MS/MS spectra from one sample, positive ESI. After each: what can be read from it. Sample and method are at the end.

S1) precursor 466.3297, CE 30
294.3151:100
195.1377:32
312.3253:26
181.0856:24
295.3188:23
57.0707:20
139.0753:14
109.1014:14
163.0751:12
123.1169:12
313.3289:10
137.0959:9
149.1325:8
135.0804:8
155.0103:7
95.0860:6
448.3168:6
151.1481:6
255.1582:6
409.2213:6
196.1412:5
Likely the lipid LPE O-18:1 (C23H48NO6P, [M+H]+). It comes off at 9.9 min.
Fragment ions: 57.0707: C4H9+; 95.0860: C7H11+; 109.1014: C8H13+; 135.0804: C9H11O+; 137.0959: C9H13O+; 139.0753: C8H11O2+; 149.1325: C11H17+; 151.1481: C11H19+; 155.0103: C3H8O5P+; 163.0751: C10H11O2+; 181.0856: C10H13O3+; 195.1377: C12H19O2+; 294.3151: C20H40N+

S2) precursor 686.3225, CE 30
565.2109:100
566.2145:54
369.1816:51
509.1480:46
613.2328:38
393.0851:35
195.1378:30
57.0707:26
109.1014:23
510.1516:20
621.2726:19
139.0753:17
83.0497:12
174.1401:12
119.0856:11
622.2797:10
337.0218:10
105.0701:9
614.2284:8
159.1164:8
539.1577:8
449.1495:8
Low-mass fragments fit 119.0856 C9H11+, 109.1014 C8H13+, 105.0701 C8H9+, 83.0497 C5H7O+. It comes off at 10.0 min.

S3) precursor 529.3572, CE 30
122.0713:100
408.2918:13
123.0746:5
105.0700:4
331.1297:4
Ion C30H49N4O2S+, likely [M]+ of C30H49N4O2S; structure open. It comes off at 10.0 min.
Fragment ions: 105.0700: C8H9+; 122.0713: C6H8N3+; 408.2918: C27H38NO2+
Structure candidates for C30H49N4O2S [M]+, most likely first: CCCCCCCCC=CCCCCCCCC(=O)OCCc1sc[n+](Cc2cnc(C)nc2N)c1C (in silico), p=14%; other, p=86%

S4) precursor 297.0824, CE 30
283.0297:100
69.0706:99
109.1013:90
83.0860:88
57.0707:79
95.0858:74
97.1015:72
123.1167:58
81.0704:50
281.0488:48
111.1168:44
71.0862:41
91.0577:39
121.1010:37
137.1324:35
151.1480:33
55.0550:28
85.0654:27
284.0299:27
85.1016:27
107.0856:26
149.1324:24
Low-mass fragments fit 95.0858 C7H11+, 85.1016 C6H13+, 85.0654 C5H9O+, 83.0860 C6H11+, 81.0704 C6H9+, 71.0862 C5H11+, 69.0706 C5H9+. It comes off at 10.0 min.

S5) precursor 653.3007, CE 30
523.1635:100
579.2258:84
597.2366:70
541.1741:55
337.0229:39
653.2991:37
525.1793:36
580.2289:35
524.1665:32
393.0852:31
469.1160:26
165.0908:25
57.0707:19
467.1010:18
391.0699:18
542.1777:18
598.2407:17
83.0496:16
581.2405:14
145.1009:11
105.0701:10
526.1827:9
Low-mass fragments fit 145.1009 C11H13+, 105.0701 C8H9+, 83.0496 C5H7O+. It comes off at 10.0 min.

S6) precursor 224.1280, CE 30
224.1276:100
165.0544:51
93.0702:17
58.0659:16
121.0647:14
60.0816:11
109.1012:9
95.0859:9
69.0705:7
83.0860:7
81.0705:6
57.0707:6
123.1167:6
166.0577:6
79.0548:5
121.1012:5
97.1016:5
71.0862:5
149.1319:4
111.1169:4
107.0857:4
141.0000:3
Best ion formula, uncertain: C12H18NO3+. It comes off at 9.9 min.
Fragment ions: 57.0707: C4H9+; 58.0659: C3H8N+; 60.0816: C3H10N+; 69.0705: C5H9+; 71.0862: C5H11+; 79.0548: C6H7+; 81.0705: C6H9+; 83.0860: C6H11+; 93.0702: C7H9+; 95.0859: C7H11+; 97.1016: C7H13+; 107.0857: C8H11+; 109.1012: C8H13+; 111.1169: C8H15+; 121.0647: C8H9O+; 121.1012: C9H13+; 149.1319: C11H17+ loss of CHNO3; 165.0544: C9H9O3+ loss of C3H9N; 224.1276: C12H18NO3+ precursor

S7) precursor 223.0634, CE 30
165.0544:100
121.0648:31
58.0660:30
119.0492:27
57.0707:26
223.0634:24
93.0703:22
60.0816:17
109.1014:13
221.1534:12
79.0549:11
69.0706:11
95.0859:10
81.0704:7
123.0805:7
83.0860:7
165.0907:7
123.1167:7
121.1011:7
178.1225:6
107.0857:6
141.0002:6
Low-mass fragments fit 121.0648 C8H9O+, 107.0857 C8H11+, 95.0859 C7H11+, 93.0703 C7H9+, 83.0860 C6H11+, 81.0704 C6H9+, 79.0549 C6H7+, 69.0706 C5H9+. It comes off at 9.9 min.

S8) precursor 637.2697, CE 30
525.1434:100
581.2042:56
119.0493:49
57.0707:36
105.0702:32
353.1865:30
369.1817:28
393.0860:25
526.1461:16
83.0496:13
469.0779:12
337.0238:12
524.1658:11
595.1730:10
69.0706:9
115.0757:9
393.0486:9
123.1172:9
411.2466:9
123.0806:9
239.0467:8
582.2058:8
Low-mass fragments fit 123.0806 C8H11O+, 115.0757 C6H11O2+, 105.0702 C8H9+, 83.0496 C5H7O+, 69.0706 C5H9+. It comes off at 9.9 min.

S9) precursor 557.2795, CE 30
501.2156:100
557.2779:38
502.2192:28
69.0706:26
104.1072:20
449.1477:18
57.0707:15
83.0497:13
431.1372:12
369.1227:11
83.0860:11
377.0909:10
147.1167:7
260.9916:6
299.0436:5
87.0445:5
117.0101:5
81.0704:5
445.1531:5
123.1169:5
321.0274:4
Low-mass fragments fit 147.1167 C11H15+, 104.1072 C5H14NO+, 87.0445 C4H7O2+, 83.0860 C6H11+, 83.0497 C5H7O+, 69.0706 C5H9+. Commonly read as 104.1072 (choline), though other structures fit. It comes off at 10.0 min.

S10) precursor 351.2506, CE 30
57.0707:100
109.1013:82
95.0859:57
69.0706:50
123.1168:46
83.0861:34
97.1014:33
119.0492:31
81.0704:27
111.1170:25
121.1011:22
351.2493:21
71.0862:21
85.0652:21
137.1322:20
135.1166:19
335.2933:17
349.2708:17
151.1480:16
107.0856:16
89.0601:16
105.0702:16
Low-mass fragments fit 151.1480 C11H19+, 137.1322 C10H17+, 135.1166 C10H15+, 121.1011 C9H13+, 111.1170 C8H15+, 109.1013 C8H13+, 107.0856 C8H11+, 105.0702 C8H9+, 97.1014 C7H13+, 95.0859 C7H11+, 89.0601 C4H9O2+, 85.0652 C5H9O+, 83.0861 C6H11+, 81.0704 C6H9+, 71.0862 C5H11+, 69.0706 C5H9+. Commonly read as 89.0601 (polyethylene glycol unit), though other structures fit. It comes off at 10.0 min.

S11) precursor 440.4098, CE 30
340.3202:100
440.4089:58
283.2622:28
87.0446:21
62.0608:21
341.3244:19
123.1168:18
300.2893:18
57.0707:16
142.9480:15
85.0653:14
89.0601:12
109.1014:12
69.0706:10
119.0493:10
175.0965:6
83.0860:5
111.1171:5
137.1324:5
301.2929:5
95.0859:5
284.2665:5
Ion C27H54NO3+, likely [M+H]+ of C27H53NO3; structure open. It comes off at 10.0 min.

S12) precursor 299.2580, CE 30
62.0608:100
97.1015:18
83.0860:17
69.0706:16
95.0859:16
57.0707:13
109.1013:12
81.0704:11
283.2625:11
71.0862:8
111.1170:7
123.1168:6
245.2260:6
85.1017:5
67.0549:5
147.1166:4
Ion C18H35O3+, likely [M+H]+ of C18H34O3; structure open. It comes off at 10.0 min.

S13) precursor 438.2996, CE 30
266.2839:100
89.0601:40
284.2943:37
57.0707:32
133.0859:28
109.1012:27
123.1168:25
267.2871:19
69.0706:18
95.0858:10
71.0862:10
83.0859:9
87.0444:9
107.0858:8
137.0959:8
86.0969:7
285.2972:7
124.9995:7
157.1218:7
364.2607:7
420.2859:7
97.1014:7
Likely the lipid LPE O-16:1 (C21H44NO6P, [M+H]+). It comes off at 10.0 min.
Fragment ions: 57.0707: C4H9+; 69.0706: C5H9+; 71.0862: C5H11+; 83.0859: C6H11+; 86.0969: C5H12N+; 87.0444: C4H7O2+; 95.0858: C7H11+; 97.1014: C7H13+; 107.0858: C8H11+; 109.1012: C8H13+; 124.9995: C2H6O4P+; 137.0959: C9H13O+; 157.1218: C9H17O2+; 266.2839: C18H36N+; 284.2943: C18H38NO+; 364.2607: C18H39NO4P+ loss of C3H6O2

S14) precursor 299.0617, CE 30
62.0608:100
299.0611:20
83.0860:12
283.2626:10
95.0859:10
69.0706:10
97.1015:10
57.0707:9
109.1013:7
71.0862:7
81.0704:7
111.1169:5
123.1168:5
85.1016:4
Low-mass fragments fit 97.1015 C7H13+, 95.0859 C7H11+, 83.0860 C6H11+, 81.0704 C6H9+, 71.0862 C5H11+, 69.0706 C5H9+. The spectrum may be mixed. It comes off at 10.0 min.

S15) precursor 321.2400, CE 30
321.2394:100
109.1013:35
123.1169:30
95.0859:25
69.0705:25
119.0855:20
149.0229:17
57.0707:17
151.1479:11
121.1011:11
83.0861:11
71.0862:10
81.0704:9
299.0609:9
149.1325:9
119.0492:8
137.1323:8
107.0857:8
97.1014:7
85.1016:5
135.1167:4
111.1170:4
Ion C18H34NaO3+, likely [M+Na]+ of C18H34O3; structure open. It comes off at 10.0 min.
Fragment ions: 57.0707: C4H9+; 69.0705: C5H9+; 71.0862: C5H11+; 81.0704: C6H9+; 83.0861: C6H11+; 85.1016: C6H13+; 95.0859: C7H11+; 97.1014: C7H13+; 107.0857: C8H11+; 109.1013: C8H13+; 111.1170: C8H15+; 119.0855: C9H11+; 121.1011: C9H13+; 135.1167: C10H15+; 137.1323: C10H17+; 149.1325: C11H17+; 151.1479: C11H19+; 321.2394: C18H34NaO3+ precursor
Structure candidates for C18H34O3 [M+Na]+, most likely first: FA 18:1+1O, CCCCCCCCC1OC1CCCCCCCC(=O)O, p=9%; 12-Oxooctadecanoic acid, CCCCCCC(=O)CCCCCCCCCCC(=O)O, p=4%; other, p=87%

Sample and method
Organism: Cricetulus griseus
MS platform: Thermo Q Exactive Orbitrap
Run details: extract: acidified chloroform/methanol (1:2); material: Golgi membrane from CHO cells; chromatography: Reversed phase; ACQUITY BEH C8 column (2.1 × 100 mm, 1.7 µm); Golgi membrane sample
Study: Analysis of short chain phosphatidylcholine (PC) on the Golgi membrane
